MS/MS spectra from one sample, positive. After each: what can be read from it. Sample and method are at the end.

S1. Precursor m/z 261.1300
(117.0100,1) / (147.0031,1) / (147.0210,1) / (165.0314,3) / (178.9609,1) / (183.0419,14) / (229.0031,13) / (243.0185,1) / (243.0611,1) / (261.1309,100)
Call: Best ion formula, uncertain: C10H22NaO6+. Another ion of the same compound would help confirm this. RT = 157 s

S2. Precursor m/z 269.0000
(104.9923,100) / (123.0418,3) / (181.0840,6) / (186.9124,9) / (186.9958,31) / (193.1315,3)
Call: Probably not a sample metabolite as such: salt cluster ion, C6H9O6Na4+. This scan alone may not settle the call. RT = 159 s

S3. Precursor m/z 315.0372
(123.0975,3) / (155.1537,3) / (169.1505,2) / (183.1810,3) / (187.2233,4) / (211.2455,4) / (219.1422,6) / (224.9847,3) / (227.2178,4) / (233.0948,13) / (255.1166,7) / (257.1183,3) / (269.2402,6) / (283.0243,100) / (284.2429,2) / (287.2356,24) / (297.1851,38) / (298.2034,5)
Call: Reads as inorganic or metal-containing ion. This scan alone may not settle the call. RT = 161 s

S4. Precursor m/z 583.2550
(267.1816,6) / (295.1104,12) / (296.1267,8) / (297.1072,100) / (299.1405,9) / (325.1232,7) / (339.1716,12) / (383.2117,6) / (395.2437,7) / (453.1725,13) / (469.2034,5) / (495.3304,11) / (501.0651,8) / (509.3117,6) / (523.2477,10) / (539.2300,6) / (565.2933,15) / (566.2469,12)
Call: Best ion formula, uncertain: C33H35N4O6+. RT = 166 s

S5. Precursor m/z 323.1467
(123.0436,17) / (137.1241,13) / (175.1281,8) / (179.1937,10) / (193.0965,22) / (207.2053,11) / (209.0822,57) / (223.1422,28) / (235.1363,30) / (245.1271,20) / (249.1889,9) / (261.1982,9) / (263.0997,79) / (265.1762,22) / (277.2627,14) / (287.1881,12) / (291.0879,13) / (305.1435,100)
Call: Best ion formula, uncertain: C15H24NaO6+. This scan alone may not settle the call. RT = 169 s

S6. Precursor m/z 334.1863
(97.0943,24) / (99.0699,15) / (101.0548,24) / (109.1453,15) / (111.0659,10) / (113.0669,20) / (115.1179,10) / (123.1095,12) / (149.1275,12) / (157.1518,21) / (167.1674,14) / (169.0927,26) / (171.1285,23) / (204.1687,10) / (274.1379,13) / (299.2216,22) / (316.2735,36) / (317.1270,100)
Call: Ion formula C15H28NO7+; adduct and structure open. This scan alone may not settle the call. RT = 169 s

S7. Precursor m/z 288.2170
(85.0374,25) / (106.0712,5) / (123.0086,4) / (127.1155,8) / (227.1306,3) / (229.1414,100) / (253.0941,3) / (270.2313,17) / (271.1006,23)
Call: Best ion formula, uncertain: C15H30NO4+. RT = 176 s

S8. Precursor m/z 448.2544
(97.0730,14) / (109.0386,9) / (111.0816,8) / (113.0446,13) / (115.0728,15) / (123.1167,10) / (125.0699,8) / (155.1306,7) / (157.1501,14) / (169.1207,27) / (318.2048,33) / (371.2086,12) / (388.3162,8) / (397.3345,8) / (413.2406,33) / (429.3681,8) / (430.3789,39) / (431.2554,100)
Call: Best ion formula, uncertain: C21H38NO9+. Another ion of the same compound would help confirm this. RT = 177 s

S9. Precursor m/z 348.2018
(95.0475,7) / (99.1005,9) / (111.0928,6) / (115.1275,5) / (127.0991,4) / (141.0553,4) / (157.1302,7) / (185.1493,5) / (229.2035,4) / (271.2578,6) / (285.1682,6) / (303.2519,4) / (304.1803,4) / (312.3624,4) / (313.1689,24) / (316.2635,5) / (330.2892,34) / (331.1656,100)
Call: Best ion formula, uncertain: C16H30NO7+. This scan alone may not settle the call. RT = 178 s

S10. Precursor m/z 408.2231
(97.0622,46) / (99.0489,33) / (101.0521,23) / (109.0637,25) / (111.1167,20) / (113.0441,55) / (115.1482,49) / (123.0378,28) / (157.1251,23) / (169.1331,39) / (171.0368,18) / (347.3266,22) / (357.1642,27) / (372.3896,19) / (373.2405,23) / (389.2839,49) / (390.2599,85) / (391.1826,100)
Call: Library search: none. No formula scored well. Small ions: 115.1482 C8H19+, 111.1167 C8H15+. RT = 181 s

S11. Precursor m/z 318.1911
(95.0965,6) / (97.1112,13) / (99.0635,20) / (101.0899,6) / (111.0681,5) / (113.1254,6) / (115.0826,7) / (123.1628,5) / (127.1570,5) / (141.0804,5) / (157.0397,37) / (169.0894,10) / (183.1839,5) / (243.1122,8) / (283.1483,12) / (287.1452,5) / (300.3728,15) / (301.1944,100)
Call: Ion formula C15H28NO6+; adduct and structure open. This scan alone may not settle the call. Much of the strong signal is not assigned to this ion. RT = 183 s

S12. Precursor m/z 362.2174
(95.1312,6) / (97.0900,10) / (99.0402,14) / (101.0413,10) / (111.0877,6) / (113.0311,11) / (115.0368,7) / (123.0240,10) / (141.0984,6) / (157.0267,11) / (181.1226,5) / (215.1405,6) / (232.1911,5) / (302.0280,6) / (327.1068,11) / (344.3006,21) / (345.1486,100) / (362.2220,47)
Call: Ion formula C17H32NO7+; adduct and structure open. This scan alone may not settle the call. Much of the strong signal is not assigned to this ion. RT = 184 s

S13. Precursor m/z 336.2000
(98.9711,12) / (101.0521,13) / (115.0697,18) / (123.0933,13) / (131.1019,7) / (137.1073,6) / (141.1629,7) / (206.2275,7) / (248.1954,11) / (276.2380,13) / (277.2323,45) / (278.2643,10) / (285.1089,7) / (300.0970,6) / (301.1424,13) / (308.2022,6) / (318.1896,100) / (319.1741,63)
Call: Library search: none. No formula scored well. Mass differences fit NH3 to 319.1741, H2O to 318.1896. Small ions: 137.1073 C8H13N2+. RT = 186 s

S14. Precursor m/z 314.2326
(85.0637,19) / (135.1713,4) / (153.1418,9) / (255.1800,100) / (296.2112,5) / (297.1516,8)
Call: Best ion formula, uncertain: C17H32NO4+. This scan alone may not settle the call. RT = 187 s

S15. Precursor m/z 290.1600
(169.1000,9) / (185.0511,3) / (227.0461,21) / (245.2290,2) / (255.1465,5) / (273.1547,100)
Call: Ion formula C13H24NO6+; adduct and structure open. This scan alone may not settle the call. RT = 201 s

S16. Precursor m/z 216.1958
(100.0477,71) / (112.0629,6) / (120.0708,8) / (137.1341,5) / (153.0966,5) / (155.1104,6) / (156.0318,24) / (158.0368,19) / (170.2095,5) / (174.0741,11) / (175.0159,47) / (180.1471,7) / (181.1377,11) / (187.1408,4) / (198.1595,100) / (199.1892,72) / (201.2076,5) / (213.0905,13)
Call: Best ion formula, uncertain: C12H26NO2+. This scan alone may not settle the call. RT = 202 s

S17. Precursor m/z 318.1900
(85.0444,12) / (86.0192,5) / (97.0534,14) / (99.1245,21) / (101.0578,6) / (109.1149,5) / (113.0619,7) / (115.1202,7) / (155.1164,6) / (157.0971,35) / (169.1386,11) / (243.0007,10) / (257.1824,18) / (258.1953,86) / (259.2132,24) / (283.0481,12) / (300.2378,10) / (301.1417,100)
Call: Best ion formula, uncertain: C15H28NO6+. This scan alone may not settle the call. RT = 206 s

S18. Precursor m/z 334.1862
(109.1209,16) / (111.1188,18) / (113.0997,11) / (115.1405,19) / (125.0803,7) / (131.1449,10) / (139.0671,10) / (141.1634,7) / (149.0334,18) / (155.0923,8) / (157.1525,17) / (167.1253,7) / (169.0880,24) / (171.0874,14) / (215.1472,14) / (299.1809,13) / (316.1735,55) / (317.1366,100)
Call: Ion formula C15H28NO7+; adduct and structure open. This scan alone may not settle the call. RT = 207 s

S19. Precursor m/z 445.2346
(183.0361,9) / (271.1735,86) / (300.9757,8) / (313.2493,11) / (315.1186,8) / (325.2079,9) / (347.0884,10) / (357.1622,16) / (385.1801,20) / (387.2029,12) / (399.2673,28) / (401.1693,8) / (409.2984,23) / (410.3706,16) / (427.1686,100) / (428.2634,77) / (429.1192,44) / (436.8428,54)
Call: Best ion formula, uncertain: C24H33N2O6+. This scan alone may not settle the call. Much of the strong signal is not assigned to this ion. RT = 219 s

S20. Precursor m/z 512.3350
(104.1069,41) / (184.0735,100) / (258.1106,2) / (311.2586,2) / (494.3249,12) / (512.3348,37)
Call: Fragment formulas: 184.0735 C5H15NO4P+, 104.1069 C5H14NO+. A weak lead: LPC 16:0;O, C24H50NO8P, [M+H]+. RT = 221 s

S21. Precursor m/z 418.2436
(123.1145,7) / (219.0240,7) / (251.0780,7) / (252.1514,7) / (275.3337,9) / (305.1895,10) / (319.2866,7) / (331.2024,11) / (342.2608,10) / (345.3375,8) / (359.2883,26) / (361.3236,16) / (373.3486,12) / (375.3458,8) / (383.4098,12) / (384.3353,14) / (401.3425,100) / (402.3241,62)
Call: Best ion formula, uncertain: C20H36NO8+. This scan alone may not settle the call. Much of the strong signal is not assigned to this ion. RT = 223 s

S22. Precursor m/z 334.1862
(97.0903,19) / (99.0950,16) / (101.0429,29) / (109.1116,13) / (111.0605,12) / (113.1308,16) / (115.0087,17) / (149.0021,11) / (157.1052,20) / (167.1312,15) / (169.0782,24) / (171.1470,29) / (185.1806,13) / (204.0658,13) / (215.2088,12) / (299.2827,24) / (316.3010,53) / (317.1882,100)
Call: Ion formula C15H28NO7+; adduct and structure open. This scan alone may not settle the call. RT = 228 s

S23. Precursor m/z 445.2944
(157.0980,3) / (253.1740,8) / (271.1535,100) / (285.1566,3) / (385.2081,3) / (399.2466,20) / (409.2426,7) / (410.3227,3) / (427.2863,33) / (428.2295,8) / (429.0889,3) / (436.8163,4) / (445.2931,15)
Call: Likely formula C27H40O5 ([M+H]+, ion C27H41O5+). Class: Steroids and steroid derivatives. This scan alone may not settle the call. RT = 237 s

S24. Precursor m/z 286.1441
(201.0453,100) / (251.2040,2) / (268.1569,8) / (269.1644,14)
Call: Best ion formula, uncertain: C17H20NO3+. This scan alone may not settle the call. RT = 241 s

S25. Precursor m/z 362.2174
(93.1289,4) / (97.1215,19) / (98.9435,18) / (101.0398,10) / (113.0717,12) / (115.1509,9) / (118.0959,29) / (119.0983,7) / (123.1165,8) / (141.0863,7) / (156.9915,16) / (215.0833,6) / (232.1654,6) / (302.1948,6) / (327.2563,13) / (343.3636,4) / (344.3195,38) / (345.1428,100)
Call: Ion formula C17H32NO7+; adduct and structure open. This scan alone may not settle the call. Much of the strong signal is not assigned to this ion. RT = 242 s

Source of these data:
Organism or sample type: Homo sapiens
Acquired on: LTQ Velos ETD
Preparation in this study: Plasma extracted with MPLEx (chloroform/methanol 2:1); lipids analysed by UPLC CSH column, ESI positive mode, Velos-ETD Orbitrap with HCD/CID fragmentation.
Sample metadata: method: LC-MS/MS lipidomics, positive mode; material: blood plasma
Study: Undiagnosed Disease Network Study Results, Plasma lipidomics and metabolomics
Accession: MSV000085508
